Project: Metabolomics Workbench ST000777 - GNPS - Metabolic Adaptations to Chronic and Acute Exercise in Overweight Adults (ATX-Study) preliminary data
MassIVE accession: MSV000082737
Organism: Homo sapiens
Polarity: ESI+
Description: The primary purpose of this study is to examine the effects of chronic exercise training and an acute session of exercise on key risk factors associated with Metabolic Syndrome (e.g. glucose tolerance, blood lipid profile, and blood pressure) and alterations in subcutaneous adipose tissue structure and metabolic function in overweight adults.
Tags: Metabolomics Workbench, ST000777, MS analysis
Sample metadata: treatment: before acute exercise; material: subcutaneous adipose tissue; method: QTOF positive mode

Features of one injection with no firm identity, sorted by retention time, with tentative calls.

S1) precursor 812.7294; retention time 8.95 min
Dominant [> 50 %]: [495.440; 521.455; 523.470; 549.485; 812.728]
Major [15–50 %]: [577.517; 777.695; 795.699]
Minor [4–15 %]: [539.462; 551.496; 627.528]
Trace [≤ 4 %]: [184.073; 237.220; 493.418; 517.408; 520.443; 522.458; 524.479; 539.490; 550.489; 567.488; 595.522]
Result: Ion formula probably C49H98NO7+.

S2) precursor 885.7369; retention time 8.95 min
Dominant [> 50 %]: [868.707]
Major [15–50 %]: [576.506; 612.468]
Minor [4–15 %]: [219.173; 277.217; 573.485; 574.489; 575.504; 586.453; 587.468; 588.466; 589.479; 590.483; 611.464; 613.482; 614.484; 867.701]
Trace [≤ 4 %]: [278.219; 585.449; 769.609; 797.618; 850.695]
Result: Ion formula probably C55H98NO7+. Likely class: Glycerolipids. What was isolated is the M+1 isotope of that ion. (p = 0.90)

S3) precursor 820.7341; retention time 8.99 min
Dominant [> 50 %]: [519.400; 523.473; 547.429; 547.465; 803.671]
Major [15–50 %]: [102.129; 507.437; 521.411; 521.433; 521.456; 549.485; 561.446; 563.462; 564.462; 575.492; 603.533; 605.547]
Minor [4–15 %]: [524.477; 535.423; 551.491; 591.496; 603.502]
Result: Composition C51H98NO6+; not identified further.

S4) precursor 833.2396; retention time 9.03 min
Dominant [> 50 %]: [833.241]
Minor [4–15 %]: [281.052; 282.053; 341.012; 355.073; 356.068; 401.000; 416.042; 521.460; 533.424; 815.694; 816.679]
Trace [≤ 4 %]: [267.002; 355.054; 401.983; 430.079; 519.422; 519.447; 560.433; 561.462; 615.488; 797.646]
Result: No confident match or formula.

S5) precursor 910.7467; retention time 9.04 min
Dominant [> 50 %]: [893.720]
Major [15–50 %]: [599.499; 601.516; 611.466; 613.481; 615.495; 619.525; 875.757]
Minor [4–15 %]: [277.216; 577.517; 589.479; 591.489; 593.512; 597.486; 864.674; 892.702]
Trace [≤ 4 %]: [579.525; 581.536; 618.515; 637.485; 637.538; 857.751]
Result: Ion formula probably C55H101NNaO7+. Another ion of the same compound would help confirm this. (p = 0.90).
Assigned peaks: 277.216: C18H29O2+; 589.479: C35H66NaO5+; 599.499: C37H68NaO4+; 611.466: C37H64NaO5+; 619.525: C37H72NaO5+; 893.720: C55H98NaO7+ (NH3 lost)

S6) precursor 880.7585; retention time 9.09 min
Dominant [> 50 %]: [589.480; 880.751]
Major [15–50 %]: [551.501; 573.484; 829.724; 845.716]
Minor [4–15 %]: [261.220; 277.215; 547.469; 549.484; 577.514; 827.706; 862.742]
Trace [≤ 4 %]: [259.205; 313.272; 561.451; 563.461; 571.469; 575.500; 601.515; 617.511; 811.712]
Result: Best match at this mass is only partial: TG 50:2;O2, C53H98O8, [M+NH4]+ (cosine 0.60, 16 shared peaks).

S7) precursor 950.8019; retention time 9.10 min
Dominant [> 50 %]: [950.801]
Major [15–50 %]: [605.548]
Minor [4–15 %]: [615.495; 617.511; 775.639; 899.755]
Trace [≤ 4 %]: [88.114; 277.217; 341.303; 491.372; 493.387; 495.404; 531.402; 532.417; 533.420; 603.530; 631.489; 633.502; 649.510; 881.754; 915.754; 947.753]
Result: Ion formula probably C57H108NO9+. (p = 0.58).
Assigned peaks: 277.217: C18H29O2+; 341.303: C21H41O3+; 491.372: C30H51O5+; 493.387: C30H53O5+; 495.404: C30H55O5+; 533.420: C33H57O5+; 605.548: C39H73O4+; 617.511: C39H69O5+; 899.755: C56H101NO7+•; 950.801: precursor

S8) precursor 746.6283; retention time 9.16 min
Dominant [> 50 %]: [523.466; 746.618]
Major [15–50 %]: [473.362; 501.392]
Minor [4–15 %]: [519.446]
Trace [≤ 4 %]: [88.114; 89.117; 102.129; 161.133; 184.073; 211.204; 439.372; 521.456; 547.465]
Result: Composition C46H84NO6+; not identified further.

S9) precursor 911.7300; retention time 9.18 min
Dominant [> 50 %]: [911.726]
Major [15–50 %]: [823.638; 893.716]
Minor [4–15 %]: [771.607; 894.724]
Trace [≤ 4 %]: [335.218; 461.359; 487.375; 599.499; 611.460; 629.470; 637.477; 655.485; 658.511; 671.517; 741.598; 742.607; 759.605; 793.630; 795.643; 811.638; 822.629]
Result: Ion formula probably C55H100NaO8+.
Assigned peaks: 461.359: C27H50NaO4+; 599.499: C37H68NaO4+; 658.511: C39H71NaO6+•; 741.598: C45H82NaO6+ (C10H18O2 lost); 771.607: C46H84NaO7+ (C9H16O lost); 823.638: C50H88NaO7+ (C5H12O lost); 893.716: C55H98NaO7+ (H2O lost); 894.724: C55H99NaO7+•; 911.726: precursor

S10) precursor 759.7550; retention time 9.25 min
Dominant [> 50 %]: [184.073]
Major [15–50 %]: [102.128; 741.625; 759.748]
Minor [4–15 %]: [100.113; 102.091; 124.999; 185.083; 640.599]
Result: Fragments with one fitting formula: 102.128 C6H16N+, 100.113 C6H14N+.

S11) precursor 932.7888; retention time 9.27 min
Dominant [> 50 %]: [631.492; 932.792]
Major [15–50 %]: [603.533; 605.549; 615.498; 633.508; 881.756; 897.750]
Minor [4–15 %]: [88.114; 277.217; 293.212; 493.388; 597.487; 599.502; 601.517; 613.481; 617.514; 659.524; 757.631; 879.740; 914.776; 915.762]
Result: Ion formula probably C57H106NO8+.
Assigned peaks: 277.217: C18H29O2+; 293.212: C18H29O3+; 493.388: C30H53O5+; 599.502: C39H67O4+; 601.517: C39H69O4+; 603.533: C39H71O4+; 605.549: C39H73O4+; 615.498: C39H67O5+; 617.514: C39H69O5+; 631.492: C39H67O6+; 633.508: C39H69O6+; 659.524: C41H71O6+; 757.631: C48H85O6+ (C9H21NO2 lost); 879.740: C57H99O6+ (2 H2O + NH3 lost); 897.750: C57H101O7+ (H2O + NH3 lost); 914.776: C57H104NO7+ (H2O lost); 915.762: C57H103O8+ (NH3 lost); 932.792: precursor

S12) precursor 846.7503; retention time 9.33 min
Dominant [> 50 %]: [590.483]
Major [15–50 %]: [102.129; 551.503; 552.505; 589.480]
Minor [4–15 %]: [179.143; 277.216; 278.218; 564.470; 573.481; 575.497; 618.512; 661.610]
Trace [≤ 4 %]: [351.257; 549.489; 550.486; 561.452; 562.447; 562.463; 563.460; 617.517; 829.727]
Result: Composition C53H100NO6+; not identified further. This scan alone may not settle the call.

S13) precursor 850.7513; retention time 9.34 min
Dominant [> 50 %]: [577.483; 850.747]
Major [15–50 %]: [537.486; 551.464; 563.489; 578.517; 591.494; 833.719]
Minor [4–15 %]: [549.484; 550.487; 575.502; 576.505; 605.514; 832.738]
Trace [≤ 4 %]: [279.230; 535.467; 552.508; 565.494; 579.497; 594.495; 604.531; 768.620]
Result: Ion formula probably C52H100NO7+. Likely class: Glycerolipids. (p = 0.80).
Assigned peaks: 537.486: C34H65O4+; 549.484: C35H65O4+; 551.464: C34H63O5+; 563.489: C32H67O7+; 575.502: C37H67O4+; 577.483: C36H65O5+; 578.517: C36H68NO4+; 579.497: C36H67O5+; 591.494: C37H67O5+; 605.514: C38H69O5+; 832.738: C52H98NO6+ (H2O lost); 833.719: C52H97O7+ (NH3 lost); 850.747: precursor

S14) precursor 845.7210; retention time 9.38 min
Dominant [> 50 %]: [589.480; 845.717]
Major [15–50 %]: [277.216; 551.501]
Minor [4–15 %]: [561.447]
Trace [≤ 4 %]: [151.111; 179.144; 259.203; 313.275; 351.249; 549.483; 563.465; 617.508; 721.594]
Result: Ion formula probably C53H97O7+.
Assigned peaks: 277.216: C18H29O2+; 551.501: C35H67O4+; 589.480: C37H65O5+; 845.717: precursor

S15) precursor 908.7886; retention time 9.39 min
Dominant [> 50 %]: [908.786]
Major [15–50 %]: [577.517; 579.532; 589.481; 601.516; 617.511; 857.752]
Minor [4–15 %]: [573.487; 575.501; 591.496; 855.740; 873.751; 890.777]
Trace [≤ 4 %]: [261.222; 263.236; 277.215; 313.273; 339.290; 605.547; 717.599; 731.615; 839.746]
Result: Ion C55H106NO8+, likely [M+NH4]+ of C55H102O8; structure open. Likely class: Glycerolipids. (p = 0.80).
Assigned peaks: 261.222: C18H29O+; 277.215: C18H29O2+; 313.273: C19H37O3+; 339.290: C21H39O3+; 575.501: C37H67O4+; 577.517: C37H69O4+; 579.532: C37H71O4+; 591.496: C37H67O5+; 605.547: C39H73O4+; 855.740: C55H99O6+ (2 H2O + NH3 lost); 873.751: C55H101O7+ (H2O + NH3 lost); 890.777: C55H104NO7+ (H2O lost); 908.786: precursor

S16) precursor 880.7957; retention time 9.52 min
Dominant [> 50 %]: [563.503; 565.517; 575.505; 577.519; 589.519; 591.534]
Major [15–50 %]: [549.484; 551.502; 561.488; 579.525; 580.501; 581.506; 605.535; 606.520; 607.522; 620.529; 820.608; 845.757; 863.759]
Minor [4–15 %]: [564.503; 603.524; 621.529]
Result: Ion formula probably C54H106NO7+.
Assigned peaks: 549.484: C35H65O4+; 551.502: C35H67O4+; 563.503: C36H67O4+; 565.517: C36H69O4+; 577.519: C37H69O4+; 591.534: C38H71O4+; 605.535: C35H73O7+; 606.520: C38H70O5+•; 621.529: C38H71NO5+•; 845.757: C54H101O6+ (H2O + NH3 lost)

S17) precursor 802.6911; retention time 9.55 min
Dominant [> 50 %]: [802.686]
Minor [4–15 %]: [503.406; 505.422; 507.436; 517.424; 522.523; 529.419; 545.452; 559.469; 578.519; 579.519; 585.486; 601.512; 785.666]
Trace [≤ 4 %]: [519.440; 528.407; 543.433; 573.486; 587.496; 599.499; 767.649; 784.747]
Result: Ion formula probably C50H92NO6+. This scan alone may not settle the call.

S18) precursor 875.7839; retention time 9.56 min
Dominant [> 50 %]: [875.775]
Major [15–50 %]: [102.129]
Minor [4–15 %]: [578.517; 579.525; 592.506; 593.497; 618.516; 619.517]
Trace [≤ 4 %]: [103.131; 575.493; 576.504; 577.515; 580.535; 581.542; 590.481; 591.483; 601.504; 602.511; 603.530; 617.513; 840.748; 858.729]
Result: Ion formula probably C54H103N2O6+. Another ion of the same compound would help confirm this. (p = 0.69).
Assigned peaks: 102.129: C6H16N+; 577.515: C32H69N2O6+; 578.517: C36H68NO4+; 590.481: C36H64NO5+; 592.506: C37H68O5+•; 602.511: C38H68NO4+; 617.513: C39H69O5+; 619.517: C38H69NO5+•; 840.748: C54H98NO5+ (H2O + NH3 lost); 875.775: precursor

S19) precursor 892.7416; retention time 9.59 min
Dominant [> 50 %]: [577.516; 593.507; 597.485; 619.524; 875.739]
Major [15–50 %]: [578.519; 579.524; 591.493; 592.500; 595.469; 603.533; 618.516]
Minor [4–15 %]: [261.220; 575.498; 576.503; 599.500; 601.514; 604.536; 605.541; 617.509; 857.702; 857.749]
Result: Ion formula probably C57H98NO6+. This scan alone may not settle the call. (p = 0.60).
Assigned peaks: 261.220: C18H29O+; 577.516: C37H69O4+; 595.469: C39H63O4+; 597.485: C39H65O4+; 599.500: C39H67O4+; 603.533: C39H71O4+; 605.541: C38H71NO4+•; 857.702: C57H93O5+ (H2O + NH3 lost); 875.739: C57H97NO5+•

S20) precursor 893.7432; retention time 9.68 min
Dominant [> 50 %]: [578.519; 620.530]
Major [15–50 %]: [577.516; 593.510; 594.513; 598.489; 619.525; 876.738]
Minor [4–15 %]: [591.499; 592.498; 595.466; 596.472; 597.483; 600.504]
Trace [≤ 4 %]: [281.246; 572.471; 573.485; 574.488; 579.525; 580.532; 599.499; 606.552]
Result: Ion formula probably C57H98NO6+. What was isolated is the M+1 isotope of that ion.

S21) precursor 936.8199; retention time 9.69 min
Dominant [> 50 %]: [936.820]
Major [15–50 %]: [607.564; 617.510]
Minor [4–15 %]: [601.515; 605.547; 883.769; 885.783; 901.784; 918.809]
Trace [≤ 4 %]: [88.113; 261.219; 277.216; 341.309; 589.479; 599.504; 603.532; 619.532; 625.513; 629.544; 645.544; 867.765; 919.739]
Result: Ion formula probably C57H110NO8+. (p = 0.80).
Assigned peaks: 277.216: C18H29O2+; 603.532: C39H71O4+; 605.547: C39H73O4+; 607.564: C39H75O4+; 619.532: C39H71O5+; 867.765: C53H103O8+ (C4H7N lost); 883.769: C57H103O6+ (2 H2O + NH3 lost); 885.783: C56H103NO6+•; 901.784: C57H105O7+ (H2O + NH3 lost); 918.809: C57H108NO7+ (H2O lost); 936.820: precursor

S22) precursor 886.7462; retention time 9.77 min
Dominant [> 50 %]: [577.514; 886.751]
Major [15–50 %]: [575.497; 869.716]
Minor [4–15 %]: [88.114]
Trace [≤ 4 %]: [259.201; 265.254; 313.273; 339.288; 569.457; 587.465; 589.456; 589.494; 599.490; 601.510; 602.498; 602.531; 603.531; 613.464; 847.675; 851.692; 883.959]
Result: Ion formula probably C55H100NO7+. Another ion of the same compound would help confirm this.
